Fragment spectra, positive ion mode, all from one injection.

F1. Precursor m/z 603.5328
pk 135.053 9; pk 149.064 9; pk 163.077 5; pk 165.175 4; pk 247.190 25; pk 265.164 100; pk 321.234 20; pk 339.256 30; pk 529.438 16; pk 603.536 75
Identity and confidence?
Ion formula probably C39H71O4+. This scan alone may not settle the call. Some main peaks are unassigned, so the spectrum may be mixed. RT 1687 s.

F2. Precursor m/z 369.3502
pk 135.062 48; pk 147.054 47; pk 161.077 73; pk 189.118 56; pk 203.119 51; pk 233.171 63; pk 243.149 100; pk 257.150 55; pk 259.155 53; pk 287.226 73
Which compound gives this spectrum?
Ion formula C27H45+; adduct and structure open. This scan alone may not settle the call. Some main peaks are unassigned, so the spectrum may be mixed. RT 1689 s.

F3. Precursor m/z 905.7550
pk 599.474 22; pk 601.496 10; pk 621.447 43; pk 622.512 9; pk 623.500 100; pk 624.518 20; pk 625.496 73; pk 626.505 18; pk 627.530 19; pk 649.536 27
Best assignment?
Ion formula probably C57H102NaO6+. RT 1674 s.

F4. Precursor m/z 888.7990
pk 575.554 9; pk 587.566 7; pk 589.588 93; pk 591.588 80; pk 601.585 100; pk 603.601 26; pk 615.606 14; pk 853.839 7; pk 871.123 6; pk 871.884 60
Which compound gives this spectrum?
Ion formula probably C56H106NO6+. This scan alone may not settle the call. RT 1682 s.

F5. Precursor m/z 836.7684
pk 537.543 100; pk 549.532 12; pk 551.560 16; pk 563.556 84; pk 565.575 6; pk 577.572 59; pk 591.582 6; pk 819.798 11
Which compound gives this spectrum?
Ion formula probably C52H102NO6+. This scan alone may not settle the call. RT 1672 s.

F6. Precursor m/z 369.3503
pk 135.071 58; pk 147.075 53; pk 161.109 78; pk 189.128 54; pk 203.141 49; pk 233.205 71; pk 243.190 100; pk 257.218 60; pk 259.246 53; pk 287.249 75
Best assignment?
Ion formula probably C27H45+. This scan alone may not settle the call. Some main peaks are unassigned, so the spectrum may be mixed. RT 1679 s.

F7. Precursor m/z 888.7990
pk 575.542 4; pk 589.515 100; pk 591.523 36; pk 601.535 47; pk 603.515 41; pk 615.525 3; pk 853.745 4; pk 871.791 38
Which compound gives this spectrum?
Ion formula C56H106NO6+; adduct and structure open. RT 1672 s.

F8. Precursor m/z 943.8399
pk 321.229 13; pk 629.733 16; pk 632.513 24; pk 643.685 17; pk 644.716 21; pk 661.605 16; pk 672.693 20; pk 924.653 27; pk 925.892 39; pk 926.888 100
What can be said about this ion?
Ion formula probably C59H111N2O6+. This ion alone may not settle the call. RT 1686 s.

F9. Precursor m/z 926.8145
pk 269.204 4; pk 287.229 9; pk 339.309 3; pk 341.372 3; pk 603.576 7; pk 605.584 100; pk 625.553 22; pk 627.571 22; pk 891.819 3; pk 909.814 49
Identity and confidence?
Peaks explained: 627.571 C42H75O3+, 625.553 C42H73O3+, 605.584 C40H77O3+. Ion formula probably C59H108NO6+. RT 1684 s.

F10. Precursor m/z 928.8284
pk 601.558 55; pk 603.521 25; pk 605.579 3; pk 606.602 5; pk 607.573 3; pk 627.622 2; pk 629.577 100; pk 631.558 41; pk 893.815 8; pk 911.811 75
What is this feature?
Ion formula C59H110NO6+; adduct and structure open. This scan alone may not settle the call. RT 1688 s.

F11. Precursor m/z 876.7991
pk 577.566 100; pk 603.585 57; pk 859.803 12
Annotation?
Ion formula C55H106NO6+; adduct and structure open. This scan alone may not settle the call. RT 1682 s.

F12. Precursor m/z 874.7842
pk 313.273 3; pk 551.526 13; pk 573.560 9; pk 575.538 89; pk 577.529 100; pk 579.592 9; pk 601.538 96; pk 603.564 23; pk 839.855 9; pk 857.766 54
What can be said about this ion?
Fragment formulas: 601.538 C36H73O6+, 575.538 C38H71O3+. Ion formula probably C55H104NO6+. RT 1676 s.

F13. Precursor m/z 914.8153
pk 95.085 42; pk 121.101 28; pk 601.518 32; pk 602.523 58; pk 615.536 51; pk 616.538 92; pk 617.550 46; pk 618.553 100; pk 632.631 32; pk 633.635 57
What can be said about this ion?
Peaks explained: 633.635 C46H81+, 617.550 C40H73O4+, 615.536 C40H71O4+, 95.085 C7H11+. Ion formula C58H108NO6+; adduct and structure open. Class: Glycerolipids. RT 1680 s.

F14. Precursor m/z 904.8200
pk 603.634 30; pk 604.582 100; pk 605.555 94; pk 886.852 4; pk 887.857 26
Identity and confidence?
Ion formula probably C57H108NO6+. What was isolated is the M+2 isotope of that ion. RT 1684 s.

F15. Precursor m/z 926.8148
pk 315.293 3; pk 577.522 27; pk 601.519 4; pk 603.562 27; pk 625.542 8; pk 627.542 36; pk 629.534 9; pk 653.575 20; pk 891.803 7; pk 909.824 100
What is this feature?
Ion formula probably C59H108NO6+. RT 1674 s.

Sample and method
Species: Homo sapiens
Instrument: LTQ Velos ETD
Preparation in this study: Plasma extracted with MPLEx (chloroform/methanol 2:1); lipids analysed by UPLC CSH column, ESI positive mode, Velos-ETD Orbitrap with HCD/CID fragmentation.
Material: blood plasma
Method: LC-MS/MS lipidomics, positive mode
Clinical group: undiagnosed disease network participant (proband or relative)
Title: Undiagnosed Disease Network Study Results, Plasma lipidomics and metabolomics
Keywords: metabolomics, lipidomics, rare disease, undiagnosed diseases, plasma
